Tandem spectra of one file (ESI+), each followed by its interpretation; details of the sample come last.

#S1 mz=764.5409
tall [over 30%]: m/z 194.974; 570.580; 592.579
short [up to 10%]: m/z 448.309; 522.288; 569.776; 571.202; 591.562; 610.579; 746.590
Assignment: Ion formula probably C40H79NO10P+. A better scan would help confirm this. RT 15.9 min.
Assigned peaks: 570.580 C36H76NO3+ loss of C4H3O7P

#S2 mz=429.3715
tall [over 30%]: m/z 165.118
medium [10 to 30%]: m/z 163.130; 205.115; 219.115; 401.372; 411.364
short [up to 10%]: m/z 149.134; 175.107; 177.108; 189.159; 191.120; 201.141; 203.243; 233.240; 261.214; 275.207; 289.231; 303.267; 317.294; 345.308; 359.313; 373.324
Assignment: Ion formula probably C29H49O2+. A better scan would help confirm this. Much of the strong signal is not assigned to this ion. RT 16.0 min.

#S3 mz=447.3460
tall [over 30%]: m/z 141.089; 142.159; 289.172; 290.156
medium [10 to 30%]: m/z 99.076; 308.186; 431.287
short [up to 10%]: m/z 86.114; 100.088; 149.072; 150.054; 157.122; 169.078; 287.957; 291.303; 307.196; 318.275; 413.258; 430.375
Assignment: Ion formula probably C28H47O4+. Much of the strong signal is not assigned to this ion. RT 16.0 min.

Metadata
Instrument: LTQ Velos ETD
Study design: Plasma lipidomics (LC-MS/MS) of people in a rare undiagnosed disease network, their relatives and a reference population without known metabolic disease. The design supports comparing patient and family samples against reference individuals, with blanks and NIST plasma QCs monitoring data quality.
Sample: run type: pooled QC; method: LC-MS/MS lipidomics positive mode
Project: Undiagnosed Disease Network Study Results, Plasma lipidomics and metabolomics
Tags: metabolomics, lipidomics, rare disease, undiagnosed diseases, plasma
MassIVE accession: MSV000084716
